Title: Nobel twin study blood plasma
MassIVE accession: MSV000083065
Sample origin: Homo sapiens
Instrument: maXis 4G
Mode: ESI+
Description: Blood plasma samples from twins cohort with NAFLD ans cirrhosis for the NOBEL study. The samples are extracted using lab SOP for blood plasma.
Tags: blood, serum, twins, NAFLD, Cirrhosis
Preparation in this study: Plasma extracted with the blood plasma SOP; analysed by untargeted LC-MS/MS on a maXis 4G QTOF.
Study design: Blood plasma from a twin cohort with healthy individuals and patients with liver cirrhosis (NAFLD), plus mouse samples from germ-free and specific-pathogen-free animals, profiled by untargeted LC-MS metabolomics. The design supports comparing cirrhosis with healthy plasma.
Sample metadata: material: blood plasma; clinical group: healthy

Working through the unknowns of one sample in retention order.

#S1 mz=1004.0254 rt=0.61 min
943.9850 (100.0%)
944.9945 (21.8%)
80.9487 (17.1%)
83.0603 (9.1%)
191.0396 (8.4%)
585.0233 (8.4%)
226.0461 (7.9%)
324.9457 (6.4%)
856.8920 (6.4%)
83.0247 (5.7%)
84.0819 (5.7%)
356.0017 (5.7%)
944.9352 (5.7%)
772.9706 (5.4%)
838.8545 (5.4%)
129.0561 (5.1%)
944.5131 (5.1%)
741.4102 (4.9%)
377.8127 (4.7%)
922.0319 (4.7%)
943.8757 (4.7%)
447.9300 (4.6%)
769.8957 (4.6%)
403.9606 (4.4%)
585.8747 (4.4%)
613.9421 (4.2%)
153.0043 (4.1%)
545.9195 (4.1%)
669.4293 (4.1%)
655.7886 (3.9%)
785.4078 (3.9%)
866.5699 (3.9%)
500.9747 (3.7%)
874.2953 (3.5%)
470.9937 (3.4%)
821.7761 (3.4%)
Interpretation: Small ions: 129.0561 C6H9O3+, 84.0819 C5H10N+, 83.0603 C4H7N2+, 83.0247 C3H3N2O+.

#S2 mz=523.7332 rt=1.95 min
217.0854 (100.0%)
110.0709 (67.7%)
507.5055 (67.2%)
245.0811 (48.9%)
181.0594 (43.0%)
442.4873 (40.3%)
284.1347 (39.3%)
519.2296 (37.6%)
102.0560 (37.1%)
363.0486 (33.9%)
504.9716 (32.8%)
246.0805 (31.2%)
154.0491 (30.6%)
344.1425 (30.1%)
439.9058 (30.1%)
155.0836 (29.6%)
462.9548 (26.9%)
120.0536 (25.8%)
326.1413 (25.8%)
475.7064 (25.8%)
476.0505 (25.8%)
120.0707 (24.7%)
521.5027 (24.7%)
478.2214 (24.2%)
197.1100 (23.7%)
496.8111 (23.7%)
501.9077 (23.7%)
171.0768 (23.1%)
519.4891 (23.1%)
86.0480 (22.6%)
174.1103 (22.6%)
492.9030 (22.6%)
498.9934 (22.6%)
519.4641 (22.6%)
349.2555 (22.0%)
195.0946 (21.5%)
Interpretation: Small ions: 171.0768 C7H11N2O3+, 102.0560 C4H8NO2+.

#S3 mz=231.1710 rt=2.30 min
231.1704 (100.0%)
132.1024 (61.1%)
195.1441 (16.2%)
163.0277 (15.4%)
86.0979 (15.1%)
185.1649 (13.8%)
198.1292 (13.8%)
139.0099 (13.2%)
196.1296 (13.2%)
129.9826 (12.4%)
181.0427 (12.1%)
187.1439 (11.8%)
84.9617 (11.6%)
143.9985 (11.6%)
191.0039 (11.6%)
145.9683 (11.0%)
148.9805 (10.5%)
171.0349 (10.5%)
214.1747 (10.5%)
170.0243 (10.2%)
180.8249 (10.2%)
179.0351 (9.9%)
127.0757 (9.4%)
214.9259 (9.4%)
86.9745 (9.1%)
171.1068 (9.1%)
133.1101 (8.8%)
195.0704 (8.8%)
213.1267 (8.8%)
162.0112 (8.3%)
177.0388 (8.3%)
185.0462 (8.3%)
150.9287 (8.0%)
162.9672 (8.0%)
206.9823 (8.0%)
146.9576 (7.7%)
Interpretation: Best ion formula, uncertain: C11H23N2O3+.

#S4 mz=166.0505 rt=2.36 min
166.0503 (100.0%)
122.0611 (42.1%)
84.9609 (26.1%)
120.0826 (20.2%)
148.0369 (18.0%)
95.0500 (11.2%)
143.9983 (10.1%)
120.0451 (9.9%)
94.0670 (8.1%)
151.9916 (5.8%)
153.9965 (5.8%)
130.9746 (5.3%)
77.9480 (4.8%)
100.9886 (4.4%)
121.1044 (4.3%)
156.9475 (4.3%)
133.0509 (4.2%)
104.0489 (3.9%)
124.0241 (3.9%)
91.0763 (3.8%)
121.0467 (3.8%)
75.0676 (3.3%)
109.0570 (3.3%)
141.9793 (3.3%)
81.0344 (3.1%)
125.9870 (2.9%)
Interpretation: Ion C8H8NO3+, likely [M+H]+ of C8H7NO3; structure open.

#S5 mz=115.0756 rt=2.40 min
115.0774 (100.0%) (C6H11O2+ (precursor))
97.0649 (72.6%) (C6H9O+ loss of H2O)
75.0302 (38.2%)
91.9519 (21.6%)
Interpretation: Ion C6H11O2+, likely [M+H]+ of C6H10O2; structure open.
Structure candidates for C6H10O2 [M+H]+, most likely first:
Gamma-Caprolactone, CCC1CCC(=O)O1 0.27
not listed 0.73

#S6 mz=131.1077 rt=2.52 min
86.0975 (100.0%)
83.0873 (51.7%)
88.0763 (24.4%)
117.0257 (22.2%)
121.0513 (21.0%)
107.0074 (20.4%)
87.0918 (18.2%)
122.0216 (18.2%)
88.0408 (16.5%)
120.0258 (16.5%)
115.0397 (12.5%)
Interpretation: Small ions: 88.0763 C4H10NO+, 86.0975 C5H12N+.

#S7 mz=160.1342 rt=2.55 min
114.1283 (100.0%) (C7H16N+ loss of CH2O2)
160.1346 (25.5%) (C8H18NO2+ (precursor))
115.1299 (7.4%)
113.9650 (6.3%)
88.0414 (5.5%)
150.0622 (4.7%)
114.0900 (3.7%)
86.0988 (3.5%)
102.9689 (3.5%)
148.9794 (3.3%)
137.0390 (3.2%)
87.9499 (2.9%)
107.9519 (2.9%)
146.9629 (2.9%)
125.9623 (2.8%)
118.9392 (2.7%)
97.0675 (2.5%)
98.9758 (2.5%)
103.0378 (2.4%)
121.0511 (2.3%)
131.0533 (2.2%)
76.9339 (2.0%)
116.9983 (1.9%)
149.0384 (1.9%)
Interpretation: Composition C8H18NO2+; not identified further. Class: Carboxylic acids and derivatives. A better scan would help confirm this.

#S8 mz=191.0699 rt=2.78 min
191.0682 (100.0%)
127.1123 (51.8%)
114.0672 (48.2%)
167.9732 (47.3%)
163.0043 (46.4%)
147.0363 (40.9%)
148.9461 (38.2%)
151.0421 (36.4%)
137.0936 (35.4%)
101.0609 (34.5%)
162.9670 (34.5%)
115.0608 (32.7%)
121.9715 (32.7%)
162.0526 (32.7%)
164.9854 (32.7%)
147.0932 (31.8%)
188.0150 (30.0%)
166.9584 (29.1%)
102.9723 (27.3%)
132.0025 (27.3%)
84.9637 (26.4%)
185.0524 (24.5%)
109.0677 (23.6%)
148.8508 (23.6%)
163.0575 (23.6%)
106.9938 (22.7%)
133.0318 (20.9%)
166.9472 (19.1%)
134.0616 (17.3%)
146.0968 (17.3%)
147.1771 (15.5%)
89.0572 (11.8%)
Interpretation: Small ions: 101.0609 C5H9O2+.

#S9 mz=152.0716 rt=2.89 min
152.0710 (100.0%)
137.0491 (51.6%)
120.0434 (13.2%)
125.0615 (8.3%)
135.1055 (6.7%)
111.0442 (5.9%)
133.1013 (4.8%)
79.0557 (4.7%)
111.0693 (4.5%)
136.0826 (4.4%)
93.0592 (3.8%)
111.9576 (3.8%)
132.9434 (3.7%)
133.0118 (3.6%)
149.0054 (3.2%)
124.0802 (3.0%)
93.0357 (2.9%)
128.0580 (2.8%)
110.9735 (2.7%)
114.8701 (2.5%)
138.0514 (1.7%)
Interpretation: Best ion formula, uncertain: C8H10NO2+. A better scan would help confirm this.

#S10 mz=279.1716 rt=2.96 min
120.0816 (100.0%) (C8H10N+ loss of C7H13NO3)
86.0969 (70.0%) (C5H12N+ loss of C10H11NO3)
171.1267 (43.3%)
204.0453 (27.7%)
166.0859 (23.3%)
279.1678 (22.6%)
87.1038 (12.7%)
202.1014 (8.8%)
237.0793 (8.8%)
97.0657 (8.5%) (C6H9O+ loss of C9H14N2O2)
156.0086 (8.1%)
232.0947 (8.1%)
233.1653 (7.8%) (C14H21N2O+ loss of CH2O2)
210.0803 (7.6%)
81.0696 (7.4%) (C6H9+ loss of C9H14N2O3)
168.9435 (7.4%)
146.9924 (7.2%)
159.0579 (7.1%)
250.9143 (6.9%)
136.9190 (6.4%)
223.9316 (6.4%)
276.8857 (6.4%)
104.9522 (6.2%)
115.0071 (6.2%)
149.0610 (6.2%) (C9H9O2+ loss of C6H14N2O)
122.0859 (6.0%)
149.0798 (6.0%)
205.0475 (6.0%)
212.9447 (6.0%)
183.1033 (5.8%) (C10H15O3+ loss of C5H8N2)
263.0163 (5.7%)
149.0282 (5.5%)
157.1049 (5.5%)
186.8235 (5.3%)
123.1161 (5.1%)
144.9612 (5.1%)
Interpretation: Ion C15H23N2O3+, likely [M+H]+ of C15H22N2O3; structure open. Class: Carboxylic acids and derivatives.

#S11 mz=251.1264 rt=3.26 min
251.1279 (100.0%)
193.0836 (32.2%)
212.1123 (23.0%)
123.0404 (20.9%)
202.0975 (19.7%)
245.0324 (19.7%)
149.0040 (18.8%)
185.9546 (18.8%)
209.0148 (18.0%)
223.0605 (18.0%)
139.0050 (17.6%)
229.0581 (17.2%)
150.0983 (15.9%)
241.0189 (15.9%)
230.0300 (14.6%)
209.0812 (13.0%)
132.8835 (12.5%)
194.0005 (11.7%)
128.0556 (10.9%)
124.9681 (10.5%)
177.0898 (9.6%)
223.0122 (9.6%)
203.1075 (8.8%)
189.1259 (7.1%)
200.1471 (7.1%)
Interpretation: Best ion formula, uncertain: C12H20NaO4+. This ion alone may not settle the call. Much of the strong signal is not assigned to this ion.

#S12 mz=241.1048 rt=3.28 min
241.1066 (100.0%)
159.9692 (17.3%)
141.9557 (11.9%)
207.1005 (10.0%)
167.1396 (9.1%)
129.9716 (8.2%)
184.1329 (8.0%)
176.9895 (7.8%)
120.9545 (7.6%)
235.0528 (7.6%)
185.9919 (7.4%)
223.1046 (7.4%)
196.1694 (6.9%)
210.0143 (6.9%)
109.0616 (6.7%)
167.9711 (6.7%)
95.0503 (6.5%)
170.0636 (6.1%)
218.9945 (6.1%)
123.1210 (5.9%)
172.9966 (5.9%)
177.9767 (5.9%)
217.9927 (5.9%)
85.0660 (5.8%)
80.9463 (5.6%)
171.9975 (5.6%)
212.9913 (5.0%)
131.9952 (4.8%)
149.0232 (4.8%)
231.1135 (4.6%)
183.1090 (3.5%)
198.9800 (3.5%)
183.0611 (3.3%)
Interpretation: Losses from the precursor: C5H8O4 to 109.0616. Small ions: 85.0660 C5H9O+.

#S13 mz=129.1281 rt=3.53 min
111.1176 (100.0%) (C8H15+ loss of H2O)
129.1286 (69.8%) (C8H17O+ (precursor))
85.1033 (11.0%)
111.0448 (5.0%)
110.9743 (4.4%)
112.1233 (3.7%)
84.0756 (2.7%)
116.9922 (2.3%)
88.9828 (2.2%)
95.0314 (2.1%)
120.0817 (2.0%)
78.9981 (1.9%)
115.0226 (1.9%)
103.1047 (1.9%)
103.0527 (1.8%)
100.9945 (1.8%)
103.1216 (1.5%)
102.9537 (1.4%)
111.0790 (1.4%)
113.0569 (1.2%)
Interpretation: Best ion formula, uncertain: C8H17O+. This ion alone may not settle the call.

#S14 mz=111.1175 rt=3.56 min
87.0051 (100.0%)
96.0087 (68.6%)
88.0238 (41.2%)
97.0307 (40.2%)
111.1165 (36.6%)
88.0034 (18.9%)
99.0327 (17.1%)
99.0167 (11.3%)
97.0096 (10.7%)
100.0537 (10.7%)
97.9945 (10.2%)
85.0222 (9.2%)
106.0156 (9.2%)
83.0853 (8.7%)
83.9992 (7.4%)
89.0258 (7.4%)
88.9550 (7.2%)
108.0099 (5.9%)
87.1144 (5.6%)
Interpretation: Best ion formula, uncertain: C8H15+. A better scan would help confirm this. Much of the strong signal is not assigned to this ion.

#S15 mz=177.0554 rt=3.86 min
149.0239 (100.0%) (C8H5O3+ loss of C2H4)
177.0554 (9.2%) (C10H9O3+ (precursor))
150.0272 (4.9%)
167.0370 (3.4%)
121.0287 (3.1%)
130.0098 (2.6%)
151.0281 (2.4%)
139.0120 (2.2%)
142.0206 (1.5%)
111.9992 (1.3%)
162.0274 (1.3%)
121.0060 (1.2%)
97.9911 (1.0%)
Interpretation: Best ion formula, uncertain: C10H9O3+. This spectrum alone may not be enough to confirm it.
Structure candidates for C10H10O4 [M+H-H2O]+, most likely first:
Monoethyl phthalate, CCOC(=O)c1ccccc1C(=O)O 0.19
not listed 0.81
